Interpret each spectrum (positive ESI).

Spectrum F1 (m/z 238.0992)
125.0149:100.00% [C7H6Cl+]
126.0180:8.36%
127.0132:32.50%
128.0613:5.72%
140.0822:6.22%
151.0305:6.81% [C9H8Cl+ (loss of C4H9NO)]
152.0236:9.06%
153.0686:6.09%
154.0755:11.86%
163.0309:13.57% [C10H8Cl+ (loss of C3H9NO)]
165.0135:10.20%
179.0609:27.17% [C11H12Cl+ (loss of C2H5NO)]
181.0612:7.39%
189.0468:6.00% [C12H10Cl+ (loss of CH7NO)]
192.1130:14.72%
207.0592:10.34%
220.0881:14.73% [C13H15ClN+ (loss of H2O)]
222.0845:5.68%
Assignment: [M+H]+ of C13H16ClNO; best candidate, uncertain: Ketamine, CNC1(c2ccccc2Cl)CCCCC1=O. Likely class: Benzene and substituted derivatives. (p = 0.63). It comes off at 2.8 min.
Possible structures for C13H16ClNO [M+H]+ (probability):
- Ketamine, CNC1(c2ccccc2Cl)CCCCC1=O, p=0.63
- 1-(2-chlorophenyl)-2-methyliminocyclohexan-1-ol, CN=C1CCCCC1(O)c1ccccc1Cl, p=0.16
- 2-(2-chlorophenyl)-3-(methylamino)cyclohexan-1-one, CNC1CCCC(=O)C1c1ccccc1Cl, p=0.04
- other, p=0.17

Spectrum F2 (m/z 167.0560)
102.9715:5.64%
106.0738:8.06%
109.0668:6.20%
112.0393:100.00% [C5H6NO2+ (loss of CHN3)]
113.0408:9.03%
121.0677:12.17%
122.0250:5.48%
129.0653:6.77%
133.0106:13.38%
134.0255:5.48%
140.0316:19.82% [C4H4N4O2+•]
151.0326:9.51%
157.0414:9.19%
167.0550:10.31% [precursor]
Assignment: Ion formula probably C6H7N4O2+. (p = 0.56). It comes off at 3.2 min.

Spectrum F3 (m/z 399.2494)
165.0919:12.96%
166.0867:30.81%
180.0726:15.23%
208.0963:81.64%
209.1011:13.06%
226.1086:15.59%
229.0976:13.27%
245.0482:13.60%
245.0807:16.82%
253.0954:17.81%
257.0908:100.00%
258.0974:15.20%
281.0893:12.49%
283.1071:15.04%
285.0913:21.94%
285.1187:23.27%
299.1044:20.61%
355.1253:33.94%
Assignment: Ion formula probably C18H40O7P+. A better scan would help confirm this. Some main peaks are unassigned, so the spectrum may be mixed. It comes off at 4.3 min.

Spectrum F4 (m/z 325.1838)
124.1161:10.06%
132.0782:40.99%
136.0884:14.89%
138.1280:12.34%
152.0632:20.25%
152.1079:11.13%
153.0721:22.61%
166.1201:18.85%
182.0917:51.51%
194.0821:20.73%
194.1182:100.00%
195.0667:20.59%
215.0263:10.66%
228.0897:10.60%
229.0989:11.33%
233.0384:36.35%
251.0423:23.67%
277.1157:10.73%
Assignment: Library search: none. Formula: undetermined. Fragments with one fitting formula: 138.1280 C9H16N+. It comes off at 2.7 min.

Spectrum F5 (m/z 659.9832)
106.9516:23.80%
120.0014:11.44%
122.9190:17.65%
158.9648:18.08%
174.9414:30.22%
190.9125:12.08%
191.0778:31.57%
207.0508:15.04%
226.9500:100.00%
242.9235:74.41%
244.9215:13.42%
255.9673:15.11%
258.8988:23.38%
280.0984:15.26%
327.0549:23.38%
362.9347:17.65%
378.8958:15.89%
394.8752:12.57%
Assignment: Likely inorganic or metal-containing ion. (p = 0.65). It comes off at 0.2 min.

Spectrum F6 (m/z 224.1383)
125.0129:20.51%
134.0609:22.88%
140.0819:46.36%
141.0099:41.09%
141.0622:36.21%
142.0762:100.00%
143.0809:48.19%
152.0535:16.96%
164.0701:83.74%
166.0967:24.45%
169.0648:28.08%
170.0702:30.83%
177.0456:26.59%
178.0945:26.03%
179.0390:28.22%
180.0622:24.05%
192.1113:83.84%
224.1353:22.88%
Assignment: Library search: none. Tentative formulas, best first: C11H18N3O2+ (score 0.13, explains 40%). Precursor loses CH4O to 192.1113. It comes off at 2.6 min.

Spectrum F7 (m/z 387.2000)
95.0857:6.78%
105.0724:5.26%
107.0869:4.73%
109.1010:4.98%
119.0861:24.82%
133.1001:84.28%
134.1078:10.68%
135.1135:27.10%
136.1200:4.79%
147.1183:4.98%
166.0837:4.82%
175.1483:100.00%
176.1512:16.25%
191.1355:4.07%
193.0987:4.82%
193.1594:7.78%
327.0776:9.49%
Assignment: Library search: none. Formula: undetermined. Fragments with one fitting formula: 133.1001 C10H13+, 95.0857 C7H11+. It comes off at 2.5 min.

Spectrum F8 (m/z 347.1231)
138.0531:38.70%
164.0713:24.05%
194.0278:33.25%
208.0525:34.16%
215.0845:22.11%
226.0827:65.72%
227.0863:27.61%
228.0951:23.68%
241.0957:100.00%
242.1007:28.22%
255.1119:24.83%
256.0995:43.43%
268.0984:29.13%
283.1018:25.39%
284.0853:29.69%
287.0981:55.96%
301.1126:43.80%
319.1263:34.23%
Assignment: Ion formula probably C17H19N2O6+. It comes off at 2.8 min.

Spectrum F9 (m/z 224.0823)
115.0549:9.55%
125.0150:100.00% [C7H6Cl+ (loss of C5H9NO)]
127.0117:40.06%
128.0612:9.00%
141.0105:9.45% [C7H6ClO+ (loss of C5H9N)]
141.0669:13.71%
142.0769:35.45% [C11H10+•]
151.0311:10.62% [C9H8Cl+ (loss of C3H7NO)]
152.0640:10.58%
153.0683:12.73%
154.0753:8.90%
163.0285:9.67%
165.0091:14.49% [C9H6ClO+ (loss of C3H9N)]
170.0736:17.33%
179.0584:15.41%
180.0621:11.58%
192.1115:23.05%
207.0591:12.17%
Assignment: The ion is C12H15ClNO+. Likely class: Benzene and substituted derivatives. A better scan would help confirm this. (p = 0.98). It comes off at 2.7 min.

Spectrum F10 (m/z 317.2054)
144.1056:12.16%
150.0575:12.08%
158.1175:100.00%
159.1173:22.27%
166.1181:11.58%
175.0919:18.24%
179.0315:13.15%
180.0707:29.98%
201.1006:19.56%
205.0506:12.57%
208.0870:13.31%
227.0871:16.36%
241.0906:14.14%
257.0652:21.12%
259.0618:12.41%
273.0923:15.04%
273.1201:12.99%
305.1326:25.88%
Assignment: Ion formula probably C15H29N2O5+. A better scan would help confirm this. Some main peaks are unassigned, so the spectrum may be mixed. It comes off at 3.3 min.

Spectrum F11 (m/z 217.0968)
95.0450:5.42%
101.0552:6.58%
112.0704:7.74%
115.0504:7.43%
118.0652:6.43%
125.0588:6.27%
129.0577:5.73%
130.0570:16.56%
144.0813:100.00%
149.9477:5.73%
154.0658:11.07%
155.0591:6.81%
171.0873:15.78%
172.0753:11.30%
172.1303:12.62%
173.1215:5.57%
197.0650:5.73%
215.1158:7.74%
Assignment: Likely formula C12H12N2O2 ([M+H]+, ion C12H13N2O2+). It comes off at 1.3 min.

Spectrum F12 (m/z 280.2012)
99.0807:11.93% [C6H11O+]
110.1010:6.46%
143.1138:8.84%
178.0542:7.01%
178.0920:18.38%
180.0764:8.60% [C8H10N3O2+]
182.1304:49.85%
185.1305:8.50%
191.1051:37.57% [C12H15O2+ (loss of C3H11N3)]
192.1103:20.37%
206.1692:6.86%
208.0054:11.13%
208.1117:9.19%
208.1435:18.19% [C11H18N3O+ (loss of C4H8O)]
219.1761:13.12%
234.1597:100.00% [C13H20N3O+ (loss of C2H6O)]
235.1666:23.32% [C13H21N3O+•]
272.9937:7.75%
Assignment: Ion formula probably C15H26N3O2+. (p = 0.52). It comes off at 4.3 min.

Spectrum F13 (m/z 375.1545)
152.0680:9.03%
182.0935:8.60%
188.0726:6.62%
194.0800:15.95% [C10H12NO3+]
226.0839:6.23% [C14H12NO2+]
229.0670:6.85%
229.0971:30.54% [C13H13N2O2+]
230.1039:7.14%
253.0984:13.48%
257.0916:100.00% [C14H13N2O3+]
258.0934:24.05%
283.1042:15.91% [C13H17NO6+•]
285.0897:13.37%
287.1052:8.75%
299.1001:7.02% [C16H15N2O4+ (loss of C3H8O2)]
327.0926:16.00%
328.0995:6.18%
373.1409:8.72%
Assignment: Ion formula probably C19H23N2O6+. (p = 0.52). It comes off at 3.5 min.

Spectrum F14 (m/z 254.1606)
122.0578:4.83%
125.0680:11.32%
166.1006:4.02%
167.0857:6.11%
167.1187:26.20%
168.1238:4.74%
194.1321:5.21%
195.1113:100.00% [C10H15N2O2+ (loss of CH5N3)]
196.1163:13.28%
197.1218:7.07%
209.0790:4.96%
214.0684:4.55%
254.1609:19.45% [precursor]
Assignment: Tentatively Verpacamide A, NC(N)=NCCCC1NC(=O)C2CCCN2C1=O or a related isomer (C11H19N5O2, [M+H]+). A better scan would help confirm this. (p = 0.57). It comes off at 0.5 min.
Possible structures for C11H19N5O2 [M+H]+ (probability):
- Verpacamide A, NC(N)=NCCCC1NC(=O)C2CCCN2C1=O, p=0.57
- other, p=0.43

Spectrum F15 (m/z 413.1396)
110.0701:13.59% [C5H8N3+]
136.0624:100.00% [C7H8N2O+•]
137.0462:4.64%
152.0689:5.00%
155.0864:4.56%
162.0421:43.33% [C8H6N2O2+•]
183.1118:7.04% [C9H15N2O2+]
184.0723:5.04%
203.1032:4.72% [C9H11N6+]
209.1046:4.31%
222.0739:4.11%
263.0851:4.03%
281.1011:24.54%
282.1048:5.94%
Assignment: Likely N6-Threonylcarbamoyladenosine, CC(O)C(NC(=O)Nc1ncnc2c1ncn2C1OC(CO)C(O)C1O)C(=O)O (C15H20N6O8, [M+H]+). Likely class: Purine nucleosides. (p = 0.78). It comes off at 2.4 min.
Possible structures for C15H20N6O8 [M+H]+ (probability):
- N6-Threonylcarbamoyladenosine, CC(O)C(NC(=O)Nc1ncnc2c1ncn2C1OC(CO)C(O)C1O)C(=O)O, p=0.78
- other, p=0.22

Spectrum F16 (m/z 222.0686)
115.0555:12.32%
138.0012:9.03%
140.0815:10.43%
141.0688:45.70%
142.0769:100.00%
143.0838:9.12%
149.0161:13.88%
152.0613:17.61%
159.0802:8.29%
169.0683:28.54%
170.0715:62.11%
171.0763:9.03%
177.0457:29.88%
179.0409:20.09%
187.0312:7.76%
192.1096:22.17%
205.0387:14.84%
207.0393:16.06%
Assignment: The ion is C12H13ClNO+. It comes off at 2.0 min.

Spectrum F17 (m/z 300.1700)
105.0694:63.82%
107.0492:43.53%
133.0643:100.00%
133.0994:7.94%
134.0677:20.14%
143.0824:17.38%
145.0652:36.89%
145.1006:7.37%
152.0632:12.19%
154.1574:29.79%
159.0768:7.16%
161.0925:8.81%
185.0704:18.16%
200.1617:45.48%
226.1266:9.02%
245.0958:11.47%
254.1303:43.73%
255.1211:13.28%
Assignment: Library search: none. Formula: undetermined. Fragments with one fitting formula: 154.1574 C10H20N+, 145.1006 C11H13+, 107.0492 C7H7O+, 105.0694 C8H9+. It comes off at 4.3 min.

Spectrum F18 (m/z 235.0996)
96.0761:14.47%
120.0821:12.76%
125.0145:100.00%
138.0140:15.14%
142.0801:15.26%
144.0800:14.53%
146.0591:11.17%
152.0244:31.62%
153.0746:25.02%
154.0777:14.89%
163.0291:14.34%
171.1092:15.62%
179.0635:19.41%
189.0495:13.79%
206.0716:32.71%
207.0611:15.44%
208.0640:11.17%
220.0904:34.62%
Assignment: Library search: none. Formula: undetermined. Fragments with one fitting formula: 144.0800 C10H10N+. It comes off at 2.8 min.

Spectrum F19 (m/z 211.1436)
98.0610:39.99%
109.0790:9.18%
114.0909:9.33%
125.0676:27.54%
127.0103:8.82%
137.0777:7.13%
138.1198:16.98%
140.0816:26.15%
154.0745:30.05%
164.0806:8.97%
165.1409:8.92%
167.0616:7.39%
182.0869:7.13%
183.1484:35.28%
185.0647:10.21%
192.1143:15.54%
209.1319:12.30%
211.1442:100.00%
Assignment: Ion formula probably C11H19N2O2+. It comes off at 2.9 min.

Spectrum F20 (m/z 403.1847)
166.0502:18.70%
198.0901:16.54% [C13H12NO+]
215.0797:25.66% [C12H11N2O2+]
226.0851:31.08% [C14H12NO2+]
227.0831:34.08%
240.0995:15.41% [C15H14NO2+]
241.0943:100.00% [C11H15NO5+•]
245.0849:22.75%
267.1102:19.91% [C16H15N2O2+]
268.0958:38.50% [C16H14NO3+]
269.0920:62.89% [C15H13N2O3+]
283.1010:19.18%
284.1280:19.63% [C17H18NO3+]
287.1337:25.56% [C13H21NO6+•]
311.0989:16.66%
315.1345:54.79% [C17H19N2O4+ (loss of C4H8O2)]
329.1482:33.98% [C18H21N2O4+ (loss of C3H6O2)]
403.1873:24.22% [precursor]
Assignment: Ion formula probably C21H27N2O6+. A better scan would help confirm this. (p = 0.68). It comes off at 4.2 min.

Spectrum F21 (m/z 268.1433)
138.0911:0.93% [C8H12NO+]
156.1001:1.27%
157.0612:1.08%
178.0521:0.84%
187.0861:2.91% [C11H11N2O+ (loss of C5H7N)]
188.0737:1.30%
212.0872:0.90%
213.0930:0.89%
224.0970:1.12%
226.0985:6.15%
227.1042:6.82% [C13H13N3O+•]
228.1068:1.10%
239.0975:1.51%
240.1125:1.59% [C14H14N3O+ (loss of C2H4)]
252.1138:3.46%
253.1197:9.89% [C15H15N3O+•]
254.1281:2.25% [C15H16N3O+ (loss of CH2)]
268.1432:100.00% [precursor]
Assignment: Likely formula C16H17N3O ([M+H]+, ion C16H18N3O+). (p = 0.82). It comes off at 3.0 min.

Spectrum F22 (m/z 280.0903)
104.1075:17.79% [C5H14NO+]
166.0835:16.54%
184.9757:5.16%
221.0179:100.00% [C5H11NaO6P+ (loss of C3H9N)]
222.0212:5.74%
Assignment: [M+Na]+ of C8H20NO6P; best candidate, uncertain: Glycero-3-phosphocholine, C[N+](C)(C)CCOP(=O)([O-])OCC(O)CO. A better scan would help confirm this. (p = 0.54). It comes off at 0.3 min.
Possible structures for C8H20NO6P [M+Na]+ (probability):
- Glycero-3-phosphocholine, C[N+](C)(C)CCOP(=O)([O-])OCC(O)CO, p=0.54
- beta-glycerylphosphocholine, C[N+](C)(C)CCOP(=O)([O-])OC(CO)CO, p=0.10
- other, p=0.36

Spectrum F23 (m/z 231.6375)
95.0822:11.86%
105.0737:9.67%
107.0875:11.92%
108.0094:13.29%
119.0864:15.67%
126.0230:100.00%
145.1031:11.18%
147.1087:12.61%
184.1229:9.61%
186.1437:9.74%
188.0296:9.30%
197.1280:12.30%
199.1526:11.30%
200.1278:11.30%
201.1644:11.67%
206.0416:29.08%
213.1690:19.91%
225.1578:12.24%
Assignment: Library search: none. Formula: undetermined. It comes off at 4.2 min.

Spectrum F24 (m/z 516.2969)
126.0211:30.20% [C2H8NO3S+]
199.1467:20.94% [C15H19+]
208.0634:21.85% [C7H14NO4S+]
209.1313:17.58% [C16H17+]
211.1464:11.74% [C16H19+]
225.1644:12.05%
227.1427:42.50% [C16H19O+]
235.1474:16.21% [C18H19+]
253.1581:18.69% [C18H21O+]
317.2245:27.98% [C24H29+]
319.2405:13.11% [C24H31+]
335.2348:100.00% [C24H31O+]
336.2390:31.67%
337.2486:21.62%
353.2445:43.92% [C24H33O2+]
460.2479:28.47%
462.2624:24.07%
478.2606:23.88%
Assignment: Likely Taurocholic acid, CC(CCC(=O)NCCS(=O)(=O)O)C1CCC2C3C(O)CC4CC(O)CCC4(C)C3CC(O)C12C or a close isomer (C26H45NO7S, [M+H]+). Likely class: Steroids and steroid derivatives. (p = 0.83). It comes off at 3.8 min.
Possible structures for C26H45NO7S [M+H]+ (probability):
- Taurocholic acid, CC(CCC(=O)NCCS(=O)(=O)O)C1CCC2C3C(O)CC4CC(O)CCC4(C)C3CC(O)C12C, p=0.06
- CC(CCC(=O)NCCS(=O)(=O)O)C1CCC2C3(O)CCC4CC(O)CCC4(C)C3CC(O)C12C, p=0.06
- CC(CCC(=O)O)C1CCC2C3C(O)CC4CC(O)CC(S(=O)(=O)CCN)C4(C)C3CC(O)C12C, p=0.06
- other, p=0.82

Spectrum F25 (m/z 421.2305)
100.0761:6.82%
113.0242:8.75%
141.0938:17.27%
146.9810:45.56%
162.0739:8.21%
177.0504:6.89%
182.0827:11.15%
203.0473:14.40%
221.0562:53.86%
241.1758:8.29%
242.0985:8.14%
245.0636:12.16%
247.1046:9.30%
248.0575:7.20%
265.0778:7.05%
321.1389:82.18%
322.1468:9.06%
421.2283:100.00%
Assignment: The ion is C18H39NaO7P+. It comes off at 0.6 min.

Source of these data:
Source given for the study: animalia
Instrument: maXis
Preparation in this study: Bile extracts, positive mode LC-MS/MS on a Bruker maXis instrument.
Material: bile
Method: positive mode LC-MS/MS, maXis
Data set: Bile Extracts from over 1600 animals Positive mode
